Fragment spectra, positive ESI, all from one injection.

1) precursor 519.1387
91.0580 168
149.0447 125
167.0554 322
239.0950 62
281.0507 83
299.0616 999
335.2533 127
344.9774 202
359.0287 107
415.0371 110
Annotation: Likely siloxane background ion. tR 15 s.

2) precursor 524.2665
70.0659 19 C4H8N+
104.0531 85 C4H10NS+
120.0809 31 C8H10N+
237.1229 63 C12H17N2O3+
271.1226 239
288.1482 97 C11H22N5O2S+
376.1982 65 C18H26N5O4+
418.1851 30
453.2279 106 C20H33N6O4S+ loss of C3H5NO
524.2653 999 precursor
Annotation: Tentatively Met-Arg-Phe-Ala acetate salt, CSCCC(N)C(=O)NC(CCCN=C(N)N)C(=O)NC(Cc1ccccc1)C(=O)NC(C)C(=O)O or a related isomer (C23H37N7O5S, [M+H]+). tR 61 s.
Ranked candidates for C23H37N7O5S [M+H]+: 0.24 Met-Arg-Phe-Ala acetate salt, CSCCC(N)C(=O)NC(CCCN=C(N)N)C(=O)NC(Cc1ccccc1)C(=O)NC(C)C(=O)O; 0.76 other

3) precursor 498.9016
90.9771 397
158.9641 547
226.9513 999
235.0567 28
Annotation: Probably not a sample metabolite as such: salt cluster ion, C7H3O10F6Na6+. tR 107 s.

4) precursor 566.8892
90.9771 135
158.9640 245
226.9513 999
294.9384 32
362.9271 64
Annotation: Likely inorganic or metal-containing ion. tR 107 s.

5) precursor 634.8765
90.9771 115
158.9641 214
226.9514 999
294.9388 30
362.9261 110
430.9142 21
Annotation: Likely inorganic or metal-containing ion. tR 107 s.

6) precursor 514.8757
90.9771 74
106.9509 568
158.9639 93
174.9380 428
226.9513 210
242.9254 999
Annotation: Likely inorganic or metal-containing ion. tR 107 s.

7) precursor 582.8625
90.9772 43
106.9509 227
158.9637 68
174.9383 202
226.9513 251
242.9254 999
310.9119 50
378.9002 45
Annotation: Likely inorganic or metal-containing ion. tR 108 s.

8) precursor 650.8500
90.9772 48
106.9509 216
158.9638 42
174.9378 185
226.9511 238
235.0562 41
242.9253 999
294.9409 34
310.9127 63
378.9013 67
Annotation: Likely inorganic or metal-containing ion. tR 108 s.

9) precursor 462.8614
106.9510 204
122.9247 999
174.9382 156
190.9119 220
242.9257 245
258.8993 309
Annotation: Likely inorganic or metal-containing ion. tR 108 s.

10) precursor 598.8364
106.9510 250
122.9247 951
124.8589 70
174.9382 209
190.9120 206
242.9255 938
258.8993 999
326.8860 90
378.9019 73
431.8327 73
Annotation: Likely inorganic or metal-containing ion. tR 108 s.

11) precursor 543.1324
62.9576 49
82.9296 51
86.0284 50
115.1146 52
159.9726 51
283.3510 60
335.1475 118
335.1870 145
381.0797 314 C15H18NaO10+
543.1317 999 precursor
Annotation: C21H28NaO15+; most likely C21H28O15 as [M+Na]+. No structure assigned. A better scan would help confirm this. tR 111 s.

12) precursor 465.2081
85.0289 24
98.0604 175 C5H8NO+
99.0445 24
116.0709 63 C5H10NO2+
218.0811 36
235.1076 203 C12H15N2O3+
250.1074 56 C13H16NO4+
285.1442 55 C13H21N2O5+
303.1549 999 C13H23N2O6+
465.2080 629 precursor
Annotation: Tentatively COC1=C(NC(CCC(N)=O)COC2OC(CO)C(O)C(O)C2O)CC(O)(CO)CC1=O or a related isomer (C19H32N2O11, [M+H]+). tR 112 s.
Ranked candidates for C19H32N2O11 [M+H]+: 0.38 COC1=C(NC(CCC(N)=O)COC2OC(CO)C(O)C(O)C2O)CC(O)(CO)CC1=O; 0.18 COC1=C(NC(CCC(N)=O)COC2C(CO)OC(O)C(O)C2O)CC(O)(CO)CC1=O; 0.03 COC1=C(NC(CO)CCC(N)=O)CC(CO)(OC2C(CO)OC(O)C(O)C2O)CC1=O; 0.41 other

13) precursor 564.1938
219.0653 107 C12H11O4+
231.0492 131 C9H11O7+
257.0804 91 C15H13O4+
275.0911 999 C15H15O5+
277.0707 142 C14H13O6+
301.0698 109 C16H13O6+
319.0808 319
337.0912 704 C16H17O8+
367.1018 131 C17H19O9+
385.1122 112 C17H21O10+
Annotation: C23H34NO15+; most likely C23H30O15 as [M+NH4]+. No structure assigned. tR 116 s.

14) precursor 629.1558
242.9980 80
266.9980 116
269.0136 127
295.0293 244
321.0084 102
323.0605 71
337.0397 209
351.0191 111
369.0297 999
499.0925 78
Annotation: Ranked ion formulas (unconfirmed): C23H33O20+ (score 0.89, explains 97%). If right, neutral C23H32O20, [M+H]+. If C23H33O20+: assigned ions: 499.0925 C17H23O17+, 369.0297 C11H13O14+, 351.0191 C11H11O13+, 337.0397 C11H13O12+, 323.0605 C11H15O11+, 321.0084 C10H9O12+, 295.0293 C9H11O11+, 269.0136 C7H9O11+, 266.9980 C7H7O11+, 242.9980 C5H7O11+. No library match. tR 139 s.

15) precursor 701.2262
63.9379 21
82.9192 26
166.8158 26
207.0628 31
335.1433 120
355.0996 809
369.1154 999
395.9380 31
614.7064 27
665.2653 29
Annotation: Ranked ion formulas (unconfirmed): C29H42NaO18+ (score 0.45, explains 69%). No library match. tR 161 s.

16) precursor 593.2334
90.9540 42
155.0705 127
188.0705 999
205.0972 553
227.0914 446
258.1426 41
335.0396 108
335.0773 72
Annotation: By mass alone: 155.0705 C8H11O3+. Ranked ion formulas (unconfirmed): C28H37N2O12+ (score 0.24, explains 89%). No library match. tR 203 s.

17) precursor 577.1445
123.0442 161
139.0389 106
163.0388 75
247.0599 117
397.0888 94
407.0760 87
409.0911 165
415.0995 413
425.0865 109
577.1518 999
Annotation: By mass alone: 123.0442 C7H7O2+. No confident formula. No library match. tR 210 s.

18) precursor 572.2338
137.0597 227 C8H9O2+
161.0595 200 C10H9O2+
203.0705 433 C12H11O3+
221.0812 408 C12H13O4+
233.0817 160 C13H13O4+
285.1119 407 C17H17O4+
297.1119 93 C18H17O4+
327.1227 999
345.1333 489 C19H21O6+
357.1333 95
Annotation: C26H38NO13+; most likely C26H34O13 as [M+NH4]+. No structure assigned. tR 241 s.

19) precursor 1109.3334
231.0645 118 C13H11O4+
243.0650 310 C14H11O4+
255.0650 673 C15H11O4+
273.0755 786 C15H13O5+
297.0757 999 C17H13O5+
309.0755 539 C18H13O5+
321.0756 185 C19H13O5+
339.0862 451 C19H15O6+
357.0964 415 C19H17O7+
375.1071 516 C19H19O8+
Annotation: Ion formula probably C50H61O28+. tR 253 s.

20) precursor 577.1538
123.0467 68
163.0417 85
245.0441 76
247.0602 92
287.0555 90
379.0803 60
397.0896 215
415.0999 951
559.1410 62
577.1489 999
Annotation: Mass differences fit C6H10O5 to 415.0999, C6H12O6 to 397.0896. No confident formula. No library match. tR 253 s.

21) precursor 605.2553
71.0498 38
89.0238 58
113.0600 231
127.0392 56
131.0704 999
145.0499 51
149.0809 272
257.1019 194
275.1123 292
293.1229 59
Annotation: By mass alone: 131.0704 C6H11O3+, 127.0392 C6H7O3+, 113.0600 C6H9O2+, 89.0238 C3H5O3+. Ranked ion formulas (unconfirmed): C26H41N2O14+ (score 0.35, explains 100%); C24H46O15P+ (score 0.13, explains 100%); C29H42NaO12+ (score 0.08, explains 100%). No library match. tR 263 s.

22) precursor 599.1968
107.0495 304 C7H7O+
249.1120 999 C14H17O4+
250.1153 950
383.1124 373
395.1126 454
407.1120 410
419.1114 348 C24H19O7+
431.1346 564 C22H23O9+
449.1232 352 C25H21O8+
497.1446 340 C26H25O10+
Annotation: Likely Phloretin + C-Hex, C-Hex, O=C(CCc1ccc(O)cc1)c1c(O)c(C2OC(CO)C(O)C(O)C2O)c(O)c(C2OC(CO)C(O)C(O)C2O)c1O or a close isomer (C27H34O15, [M+H]+). tR 264 s.
Ranked candidates for C27H34O15 [M+H]+: 0.41 Phloretin + C-Hex, C-Hex, O=C(CCc1ccc(O)cc1)c1c(O)c(C2OC(CO)C(O)C(O)C2O)c(O)c(C2OC(CO)C(O)C(O)C2O)c1O; 0.59 other

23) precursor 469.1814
81.0341 150 C5H5O+
191.0815 609 C10H11N2O2+
289.1182 197 C15H17N2O4+
307.1284 999 C15H19N2O5+
325.1394 921 C15H21N2O6+
331.1286 199 C17H19N2O5+
349.1394 150 C17H21N2O6+
415.1494 261 C21H23N2O7+ loss of 3 H2O
433.1597 221 C21H25N2O8+ loss of 2 H2O
451.1712 237 C21H27N2O9+ loss of H2O
Annotation: Ion formula probably C21H29N2O10+. tR 266 s.

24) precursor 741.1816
123.0442 126 C7H7O2+
163.0390 325 C9H7O3+
179.0338 892 C9H7O4+
247.0596 106 C13H11O5+
289.0705 999 C15H13O6+ (piece *c1c(O)cc(O)c2c1OC(c1ccc(O)c(O)c1)C(O)C2)
341.0659 132 C18H13O7+
409.0929 184 C22H17O8+
433.0929 211 C24H17O8+
451.1020 354 C24H19O9+
571.1221 89 C31H23O11+
Annotation: [M+H]+ of C39H32O15, probably cinchonain IIa, O=C1CC(c2ccc(O)c(O)c2)c2c(cc(O)c3c2OC(c2ccc(O)c(O)c2)C(O)C3c2c(O)cc(O)c3c2OC(c2ccc(O)c(O)c2)C(O)C3)O1. tR 267 s.
Ranked candidates for C39H32O15 [M+H]+: 0.75 cinchonain IIa, O=C1CC(c2ccc(O)c(O)c2)c2c(cc(O)c3c2OC(c2ccc(O)c(O)c2)C(O)C3c2c(O)cc(O)c3c2OC(c2ccc(O)c(O)c2)C(O)C3)O1; 0.25 other

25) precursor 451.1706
81.0341 384 C5H5O+
191.0816 999 C10H11N2O2+
289.1182 362 C15H17N2O4+
307.1288 880 C15H19N2O5+
325.1396 456 C15H21N2O6+
331.1289 331 C17H19N2O5+
349.1396 238 C17H21N2O6+
397.1396 193 C21H21N2O6+ loss of 3 H2O
415.1479 252
451.1707 384 precursor
Annotation: Ion formula probably C21H27N2O9+. Another ion of the same compound would help confirm this. tR 267 s.

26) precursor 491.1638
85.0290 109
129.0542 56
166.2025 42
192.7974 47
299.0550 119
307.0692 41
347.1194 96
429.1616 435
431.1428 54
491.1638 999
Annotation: Mass differences fit C2H4O2 to 431.1428. By mass alone: 85.0290 C4H5O2+. No confident formula. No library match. tR 268 s.

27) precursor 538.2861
71.0499 111 C4H7O+
85.0290 176 C4H5O2+
123.1171 231 C9H15+
127.0391 120 C6H7O3+
145.0496 299 C6H9O4+
151.1118 999 C10H15O+
163.0602 108 C6H11O5+
169.1223 383 C10H17O2+
331.1757 93 C16H27O7+
538.2858 753 precursor
Annotation: C24H44NO12+; most likely C24H40O12 as [M+NH4]+. No structure assigned. tR 270 s.

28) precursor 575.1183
123.0442 855 C7H7O2+
127.0393 628 C6H7O3+
135.0442 453 C8H7O2+
139.0390 629 C7H7O3+
163.0392 773 C9H7O3+
247.0598 805 C13H11O5+
287.0555 989 C15H11O6+
407.0778 406 C22H15O8+
409.0924 477 C22H17O8+
531.1761 999
Annotation: C30H23O12+; most likely C30H22O12 as [M+H]+. No structure assigned. tR 270 s.
Ranked candidates for C30H22O12 [M+H]+: 0.13 O=C1Cc2c(O)cc3c(c2OC1c1ccc(O)c(O)c1)C1c2c(O)cc(O)cc2OC(c2ccc(O)c(O)c2)(O3)C1O (in silico); 0.07 O=C1Cc2c(O)cc(O)c(C3C(=O)C(c4ccc(O)c(O)c4)Oc4cc(O)cc(O)c43)c2OC1c1ccc(O)c(O)c1; 0.06 O=C1C(c2ccc(O)c(O)c2)Oc2cc(O)cc(O)c2C1C1C(=O)C(c2ccc(O)c(O)c2)Oc2cc(O)cc(O)c21; 0.74 other

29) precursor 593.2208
100.1125 51
201.0370 60 C6H10NaO6+
203.0527 101 C6H12NaO6+
234.0861 136 C11H15NaO4+•
235.0942 108 C11H16NaO4+
303.0507 57 C15H11O7+
381.1167 14
383.1462 159 C20H24NaO6+
413.1536 21
593.2205 999 precursor
Annotation: Tentatively Rourinoside, COc1cc(C(OC2OC(CO)C(O)C(O)C2O)C(CO)Oc2c(OC)cc(CCCO)cc2OC)ccc1O or a related isomer (C27H38O13, [M+Na]+). tR 270 s.
Ranked candidates for C27H38O13 [M+Na]+: 0.42 Rourinoside, COc1cc(C(OC2OC(CO)C(O)C(O)C2O)C(CO)Oc2c(OC)cc(CCCO)cc2OC)ccc1O; 0.58 other

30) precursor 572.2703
163.0754 233 C10H11O2+
167.0703 999 C9H11O3+
179.0703 65 C10H11O3+
181.0860 107 C10H13O3+
193.0860 322 C11H13O3+
233.1171 73 C14H17O3+
237.1120 62 C13H17O4+
355.1538 264
387.1801 215
405.1907 395 C22H29O7+
Annotation: Tentatively Ssioriside, COc1cc(CC(CO)C(COC2OCC(O)C(O)C2O)Cc2cc(OC)c(O)c(OC)c2)cc(OC)c1O or a related isomer (C27H38O12, [M+NH4]+). tR 274 s.
Ranked candidates for C27H38O12 [M+NH4]+: 0.69 Ssioriside, COc1cc(CC(CO)C(COC2OCC(O)C(O)C2O)Cc2cc(OC)c(O)c(OC)c2)cc(OC)c1O; 0.31 other

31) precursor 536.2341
85.0289 320 C4H5O2+
91.0395 27
97.0289 87 C5H5O2+
127.0391 148 C6H7O3+
144.0654 27
145.0496 301 C6H9O4+
154.0623 35
163.0602 73 C6H11O5+
163.0754 140 C10H11O2+
195.1016 999 C11H15O3+
Annotation: Tentatively C=CCc1cc(OC)c(OC2OC(COC3OC(CO)C(O)C(O)C3O)C(O)C(O)C2O)c(OC)c1 or a related isomer (C23H34O13, [M+NH4]+). tR 276 s.
Ranked candidates for C23H34O13 [M+NH4]+: 0.23 C=CCc1cc(OC)c(OC2OC(COC3OC(CO)C(O)C(O)C3O)C(O)C(O)C2O)c(OC)c1; 0.77 other

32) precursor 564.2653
85.0290 195 C4H5O2+
97.0289 85 C5H5O2+
145.0498 203 C6H9O4+
163.0612 80 C6H11O5+
163.0756 132 C10H11O2+
195.1016 999 C11H15O3+
335.0830 113 C9H19O13+
431.1175 58
496.3831 65
564.2681 93 precursor
Annotation: C25H42NO13+; most likely C25H38O13 as [M+NH4]+. No structure assigned. tR 277 s.

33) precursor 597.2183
127.0390 60 C6H7O3+
167.0703 259 C9H11O3+
181.0498 169 C9H9O4+
187.0754 47 C12H11O2+
221.0808 51 C12H13O4+
233.0808 999 C13H13O4+
263.0913 382 C14H15O5+
387.1441 66 C21H23O7+
399.1465 72
417.1546 660 C22H25O8+
Annotation: Tentatively COc1cc(C(=O)C2COC(c3cc(OC)c(OC4OC(CO)C(O)C(O)C4O)c(OC)c3)C2CO)cc(OC)c1O or a related isomer (C28H36O14, [M+H]+). Class: Lignan glycosides. tR 278 s.

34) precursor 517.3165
185.1329 271 C14H17+
187.1484 508 C14H19+
229.1586 881 C16H21O+
247.1694 698 C16H23O2+
265.1797 874 C16H25O3+
453.2999 601 C29H41O4+ loss of CH2O2 + H2O
471.3101 999 C29H43O5+ loss of CH2O2
481.2982 295
499.3052 500 C30H43O6+ loss of H2O
517.3146 892 precursor
Annotation: C30H45O7+; most likely C30H44O7 as [M+H]+. No structure assigned. tR 278 s.

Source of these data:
Organism or sample type: Amelanchier arborea
Instrument: Orbitrap Fusion
Study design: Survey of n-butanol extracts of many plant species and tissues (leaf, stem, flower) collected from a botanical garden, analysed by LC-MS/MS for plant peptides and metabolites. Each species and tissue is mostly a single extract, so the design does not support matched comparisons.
Material: stem
Setting: botanical garden, adult live plants
Study: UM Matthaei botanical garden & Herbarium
